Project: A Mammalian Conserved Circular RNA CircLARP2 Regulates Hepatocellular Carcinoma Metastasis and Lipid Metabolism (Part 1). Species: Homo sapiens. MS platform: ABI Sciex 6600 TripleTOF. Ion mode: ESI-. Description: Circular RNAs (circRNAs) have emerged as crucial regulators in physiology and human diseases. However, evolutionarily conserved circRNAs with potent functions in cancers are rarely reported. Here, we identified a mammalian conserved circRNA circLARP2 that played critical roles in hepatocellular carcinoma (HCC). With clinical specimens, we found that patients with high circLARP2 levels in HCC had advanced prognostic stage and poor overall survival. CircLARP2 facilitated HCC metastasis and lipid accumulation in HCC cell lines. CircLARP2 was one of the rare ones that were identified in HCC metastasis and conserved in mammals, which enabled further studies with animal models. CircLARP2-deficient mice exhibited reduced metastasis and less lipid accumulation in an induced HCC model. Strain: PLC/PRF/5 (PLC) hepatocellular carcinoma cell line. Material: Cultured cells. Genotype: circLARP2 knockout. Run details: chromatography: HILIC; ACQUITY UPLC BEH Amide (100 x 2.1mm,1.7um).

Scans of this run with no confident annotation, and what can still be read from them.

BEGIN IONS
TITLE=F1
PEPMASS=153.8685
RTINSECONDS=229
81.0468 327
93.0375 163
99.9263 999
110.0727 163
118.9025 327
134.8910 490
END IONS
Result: Reads as inorganic or metal-containing ion. The spectrum may be mixed.

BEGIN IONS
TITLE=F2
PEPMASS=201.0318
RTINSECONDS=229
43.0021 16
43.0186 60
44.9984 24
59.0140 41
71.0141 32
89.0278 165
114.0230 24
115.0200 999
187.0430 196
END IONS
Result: Fragments with one fitting formula: 43.0186 C2H3O-.

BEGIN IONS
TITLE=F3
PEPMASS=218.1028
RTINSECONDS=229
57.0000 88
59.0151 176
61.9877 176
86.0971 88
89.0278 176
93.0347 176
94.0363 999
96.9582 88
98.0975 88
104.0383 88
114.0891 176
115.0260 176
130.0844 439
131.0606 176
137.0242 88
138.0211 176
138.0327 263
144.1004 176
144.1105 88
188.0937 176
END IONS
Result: Composition C9H16NO5-; not identified further. A better scan would help confirm this.

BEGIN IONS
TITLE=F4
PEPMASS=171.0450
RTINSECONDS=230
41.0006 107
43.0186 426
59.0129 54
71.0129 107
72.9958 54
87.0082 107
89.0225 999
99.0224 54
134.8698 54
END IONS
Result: No annotation.

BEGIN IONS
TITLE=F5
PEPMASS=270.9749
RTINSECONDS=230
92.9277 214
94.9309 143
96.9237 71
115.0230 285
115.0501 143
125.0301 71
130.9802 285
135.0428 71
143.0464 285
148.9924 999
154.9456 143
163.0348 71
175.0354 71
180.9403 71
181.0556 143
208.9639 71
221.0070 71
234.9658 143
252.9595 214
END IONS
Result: Tentative formulas, best first: C10H7O5S2- (27% of fragment height).

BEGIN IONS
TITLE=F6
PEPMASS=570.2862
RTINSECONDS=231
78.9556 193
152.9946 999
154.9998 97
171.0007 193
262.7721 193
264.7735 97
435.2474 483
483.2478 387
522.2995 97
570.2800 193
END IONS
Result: Probably LPS 22:5, C28H46NO9P, as [M-H]-.

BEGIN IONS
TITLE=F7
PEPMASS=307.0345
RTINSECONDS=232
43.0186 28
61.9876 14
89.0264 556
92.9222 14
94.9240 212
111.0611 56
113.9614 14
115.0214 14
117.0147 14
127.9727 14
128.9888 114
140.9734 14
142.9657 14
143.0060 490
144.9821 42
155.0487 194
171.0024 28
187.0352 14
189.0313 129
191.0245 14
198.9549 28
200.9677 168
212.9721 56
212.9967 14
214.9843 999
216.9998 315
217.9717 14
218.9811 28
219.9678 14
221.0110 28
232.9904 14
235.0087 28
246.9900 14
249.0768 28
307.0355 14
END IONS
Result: Tentative formulas, best first: C9H12N2O8P- (80% of fragment height). Top candidate: [M-H]- of C9H13N2O8P.

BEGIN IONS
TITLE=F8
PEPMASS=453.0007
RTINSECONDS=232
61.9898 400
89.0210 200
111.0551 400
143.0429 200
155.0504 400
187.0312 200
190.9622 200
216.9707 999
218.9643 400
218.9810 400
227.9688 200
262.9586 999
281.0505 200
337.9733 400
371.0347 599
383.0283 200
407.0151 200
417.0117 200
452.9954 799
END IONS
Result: Tentative composition C18H14ClN2O6S2-. Class: Benzodioxoles. A better scan would help confirm this.
Assigned peaks: m/z 111.0551 C5H7N2O-; m/z 218.9643 C6H4ClN2O3S-; m/z 337.9733 C14H9ClNO3S2-; m/z 371.0347 C17H11N2O6S- (CH3ClS lost); m/z 452.9954 precursor

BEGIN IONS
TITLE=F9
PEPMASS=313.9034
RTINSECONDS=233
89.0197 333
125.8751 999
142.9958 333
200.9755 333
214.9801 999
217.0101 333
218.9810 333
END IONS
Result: Reads as inorganic or metal-containing ion.

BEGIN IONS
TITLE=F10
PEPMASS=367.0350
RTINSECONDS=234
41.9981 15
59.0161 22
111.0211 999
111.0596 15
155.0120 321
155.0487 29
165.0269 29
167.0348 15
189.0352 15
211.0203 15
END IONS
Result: Tentative formulas, best first: C15H12ClN2O7- (90% of fragment height).

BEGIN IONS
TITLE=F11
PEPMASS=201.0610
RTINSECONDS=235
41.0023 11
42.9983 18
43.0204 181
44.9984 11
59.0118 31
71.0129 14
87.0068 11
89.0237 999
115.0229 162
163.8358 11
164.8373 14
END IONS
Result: Tentative formulas, best first: C5H13O8- (48% of fragment height); C9H13O3S- (62% of fragment height).

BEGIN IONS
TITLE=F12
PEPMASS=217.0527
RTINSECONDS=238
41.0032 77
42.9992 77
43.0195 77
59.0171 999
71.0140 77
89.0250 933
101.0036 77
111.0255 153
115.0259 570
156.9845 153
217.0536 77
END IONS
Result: Fragments with one fitting formula: 71.0140 C3H3O2-, 43.0195 C2H3O-, 41.0032 C2HO-. The spectrum may be mixed.

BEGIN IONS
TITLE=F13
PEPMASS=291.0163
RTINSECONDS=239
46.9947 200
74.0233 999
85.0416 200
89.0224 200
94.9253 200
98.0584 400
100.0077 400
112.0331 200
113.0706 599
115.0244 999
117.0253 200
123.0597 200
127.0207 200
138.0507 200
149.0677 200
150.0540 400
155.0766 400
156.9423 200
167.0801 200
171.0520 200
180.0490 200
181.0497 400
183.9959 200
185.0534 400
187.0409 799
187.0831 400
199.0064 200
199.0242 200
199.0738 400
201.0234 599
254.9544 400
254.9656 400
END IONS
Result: Fragments with one fitting formula: 85.0416 C3H5N2O-, 74.0233 C2H4NO2-. Commonly read as 74.0233 (glycinate), though other structures fit. The spectrum may be mixed.

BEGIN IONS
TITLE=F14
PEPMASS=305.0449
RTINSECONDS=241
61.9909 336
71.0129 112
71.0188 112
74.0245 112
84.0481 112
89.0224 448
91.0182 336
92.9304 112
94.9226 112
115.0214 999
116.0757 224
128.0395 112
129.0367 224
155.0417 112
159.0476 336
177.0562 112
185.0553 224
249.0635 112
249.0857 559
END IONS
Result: Fragments with one fitting formula: 74.0245 C2H4NO2-, 71.0129 C3H3O2-.

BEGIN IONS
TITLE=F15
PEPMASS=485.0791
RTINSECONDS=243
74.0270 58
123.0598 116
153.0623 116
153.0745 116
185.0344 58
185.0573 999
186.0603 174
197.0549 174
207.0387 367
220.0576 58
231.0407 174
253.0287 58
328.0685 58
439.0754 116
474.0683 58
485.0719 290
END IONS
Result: Tentative formulas, best first: C20H22ClN2O8S- (91% of fragment height). Neutral losses: CH2O2 to 439.0754.

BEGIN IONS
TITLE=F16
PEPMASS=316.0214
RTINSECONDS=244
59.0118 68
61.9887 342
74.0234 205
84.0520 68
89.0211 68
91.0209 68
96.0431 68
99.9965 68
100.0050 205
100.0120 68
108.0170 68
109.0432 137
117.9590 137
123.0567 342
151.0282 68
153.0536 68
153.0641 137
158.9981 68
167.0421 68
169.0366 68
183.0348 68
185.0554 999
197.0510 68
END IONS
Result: Fragments with one fitting formula: 100.0050 C3H2NO3-, 74.0234 C2H4NO2-. Commonly read as 74.0234 (glycinate), though other structures fit.
